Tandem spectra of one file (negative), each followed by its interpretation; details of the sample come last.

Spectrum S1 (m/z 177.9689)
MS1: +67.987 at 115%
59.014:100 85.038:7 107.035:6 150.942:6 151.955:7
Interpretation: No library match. No formula scored well. It comes off at 11.4 min. CE 40.

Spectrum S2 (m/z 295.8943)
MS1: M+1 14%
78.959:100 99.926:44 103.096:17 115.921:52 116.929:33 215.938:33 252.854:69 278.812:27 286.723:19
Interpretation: Likely inorganic or metal-containing ion. Confidence 0.65. It comes off at 1.1 min. CE 40.

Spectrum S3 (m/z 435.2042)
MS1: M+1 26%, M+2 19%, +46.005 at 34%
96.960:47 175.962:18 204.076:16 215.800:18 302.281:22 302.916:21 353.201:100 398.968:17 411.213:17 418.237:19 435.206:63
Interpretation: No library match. No formula scored well. It comes off at 14.0 min. CE 40.

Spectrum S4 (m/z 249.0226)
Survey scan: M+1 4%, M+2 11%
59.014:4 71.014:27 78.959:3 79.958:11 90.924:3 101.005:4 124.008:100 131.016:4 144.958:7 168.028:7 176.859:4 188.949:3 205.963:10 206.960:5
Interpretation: Tentative composition C6H8F3O7-. Another ion of the same compound would help confirm this. Some main peaks are unassigned, so the spectrum may be mixed. It comes off at 1.2 min. CE 40.

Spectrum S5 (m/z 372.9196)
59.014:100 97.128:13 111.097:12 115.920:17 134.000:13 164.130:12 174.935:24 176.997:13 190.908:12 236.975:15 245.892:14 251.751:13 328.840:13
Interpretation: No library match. No formula scored well. It comes off at 4.6 min. CE 40.

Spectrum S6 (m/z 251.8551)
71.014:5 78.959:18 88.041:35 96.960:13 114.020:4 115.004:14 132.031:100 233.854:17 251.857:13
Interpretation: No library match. No formula scored well. The spectrum may be mixed. It comes off at 1.2 min. CE 40.

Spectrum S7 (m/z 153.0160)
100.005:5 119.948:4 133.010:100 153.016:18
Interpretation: Tentative composition C8H3F2O-. Confidence 0.50. It comes off at 12.5 min. CE 40.

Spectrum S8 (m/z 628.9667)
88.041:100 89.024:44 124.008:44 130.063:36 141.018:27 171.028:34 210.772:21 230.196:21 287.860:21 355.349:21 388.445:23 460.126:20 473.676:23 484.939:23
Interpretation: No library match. No formula scored well. The spectrum may be mixed. It comes off at 1.3 min. CE 40.

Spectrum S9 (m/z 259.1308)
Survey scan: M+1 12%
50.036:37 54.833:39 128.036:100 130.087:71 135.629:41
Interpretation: Tentative composition C11H19N2O5-. Likely class: Carboxylic acids and derivatives. Confidence 0.90. It comes off at 3.5 min. CE 40.
Peak assignments: 130.087: C6H12NO2-; 128.036: C5H6NO3-

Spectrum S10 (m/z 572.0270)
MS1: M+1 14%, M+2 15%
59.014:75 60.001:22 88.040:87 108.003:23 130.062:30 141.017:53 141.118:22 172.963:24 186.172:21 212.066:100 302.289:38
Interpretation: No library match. No formula scored well. It comes off at 1.4 min. CE 40.

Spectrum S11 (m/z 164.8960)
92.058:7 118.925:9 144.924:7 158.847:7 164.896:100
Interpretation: Likely inorganic or metal-containing ion. Confidence 0.65. It comes off at 6.8 min. CE 40.

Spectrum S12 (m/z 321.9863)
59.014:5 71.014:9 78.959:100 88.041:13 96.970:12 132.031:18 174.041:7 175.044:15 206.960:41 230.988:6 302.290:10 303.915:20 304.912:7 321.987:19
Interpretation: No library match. No formula scored well. It comes off at 1.2 min. CE 40.

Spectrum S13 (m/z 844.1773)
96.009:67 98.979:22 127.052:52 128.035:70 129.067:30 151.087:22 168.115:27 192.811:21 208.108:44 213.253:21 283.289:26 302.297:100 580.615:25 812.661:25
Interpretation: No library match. No formula scored well. The spectrum may be mixed. It comes off at 12.2 min. CE 40.

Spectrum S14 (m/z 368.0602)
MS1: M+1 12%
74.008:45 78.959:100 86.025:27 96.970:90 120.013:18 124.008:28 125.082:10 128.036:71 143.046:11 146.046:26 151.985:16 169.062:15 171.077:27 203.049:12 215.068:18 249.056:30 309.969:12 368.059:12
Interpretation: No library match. No formula scored well. It comes off at 1.2 min. CE 40.

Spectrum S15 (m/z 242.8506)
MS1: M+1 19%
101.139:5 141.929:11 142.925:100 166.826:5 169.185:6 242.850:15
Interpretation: Likely inorganic or metal-containing ion. Confidence 0.65. It comes off at 9.5 min. CE 40.

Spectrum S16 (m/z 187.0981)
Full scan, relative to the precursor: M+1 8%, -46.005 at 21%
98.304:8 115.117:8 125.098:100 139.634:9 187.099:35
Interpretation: The ion is C9H15O4-. Likely class: Fatty Acyls. A better scan would help confirm this. Confidence 0.98. It comes off at 3.9 min. CE 40.
Peak assignments: 187.099: C9H15O4- precursor; 125.098: C8H13O- (CH2O3 lost)

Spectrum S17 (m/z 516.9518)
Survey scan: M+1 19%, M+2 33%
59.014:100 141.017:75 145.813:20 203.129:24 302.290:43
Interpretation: Likely salt cluster ion: C10H18O14PNa2K2-. A better scan would help confirm this. Confidence 0.88. It comes off at 1.5 min. CE 40.

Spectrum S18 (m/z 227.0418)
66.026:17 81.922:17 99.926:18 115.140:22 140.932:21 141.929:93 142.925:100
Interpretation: Likely inorganic or metal-containing ion. Confidence 0.65. The spectrum may be mixed. It comes off at 8.5 min. CE 40.

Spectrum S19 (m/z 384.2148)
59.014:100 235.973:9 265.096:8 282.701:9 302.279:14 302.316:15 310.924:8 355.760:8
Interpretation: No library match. Ranked ion formulas (unconfirmed): C18H30N3O6- (score 0.17, explains 40%). It comes off at 13.5 min. CE 40.

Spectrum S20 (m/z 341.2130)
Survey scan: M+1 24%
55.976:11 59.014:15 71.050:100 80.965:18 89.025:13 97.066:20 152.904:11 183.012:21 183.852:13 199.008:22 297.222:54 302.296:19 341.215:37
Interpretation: C22H29O3-; most likely C22H30O3 as [M-H]-. No structure assigned. Confidence 0.90. It comes off at 13.3 min. CE 40.
Peak assignments: 341.215: C22H29O3- precursor; 297.222: C21H29O- (CO2 lost); 97.066: C6H9O-; 89.025: C3H5O3-; 71.050: C4H7O-; 59.014: C2H3O2-

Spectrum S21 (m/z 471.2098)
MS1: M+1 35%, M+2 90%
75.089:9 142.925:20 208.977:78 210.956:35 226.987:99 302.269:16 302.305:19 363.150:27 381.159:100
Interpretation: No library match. Ranked ion formulas (unconfirmed): C23H36ClN2O4S- (score 0.15, explains 61%). It comes off at 14.2 min. CE 40.

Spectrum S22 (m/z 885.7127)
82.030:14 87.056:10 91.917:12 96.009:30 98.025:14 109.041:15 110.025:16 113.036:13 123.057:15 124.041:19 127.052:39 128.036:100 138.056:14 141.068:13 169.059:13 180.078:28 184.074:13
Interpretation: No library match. No formula scored well. The spectrum may be mixed. It comes off at 9.6 min. CE 40.

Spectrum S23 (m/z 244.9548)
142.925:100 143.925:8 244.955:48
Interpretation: Likely inorganic or metal-containing ion. Confidence 0.65. It comes off at 13.1 min. CE 40.

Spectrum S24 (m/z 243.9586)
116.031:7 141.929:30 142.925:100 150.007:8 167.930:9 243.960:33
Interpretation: Likely inorganic or metal-containing ion. Confidence 0.65. It comes off at 9.4 min. CE 40.

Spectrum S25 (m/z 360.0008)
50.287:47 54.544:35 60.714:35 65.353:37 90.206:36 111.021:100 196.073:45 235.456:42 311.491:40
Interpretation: Likely inorganic or metal-containing ion. A better scan would help confirm this. Confidence 0.78. It comes off at 2.3 min. CE 40.

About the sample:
Source: Mus musculus
Acquired on: Thermo Q Exactive HF hybrid Orbitrap
This injection: strain: C57 (wild-type control for Shank3b); material: anterior cingulate cortex; genotype: wild type; treatment: WT; chromatography: Reversed phase; Thermo Hypersil GOLD aQ (100 x 2.1mm,1.9um); sample source: Anterior Cingulate Cortex
Project: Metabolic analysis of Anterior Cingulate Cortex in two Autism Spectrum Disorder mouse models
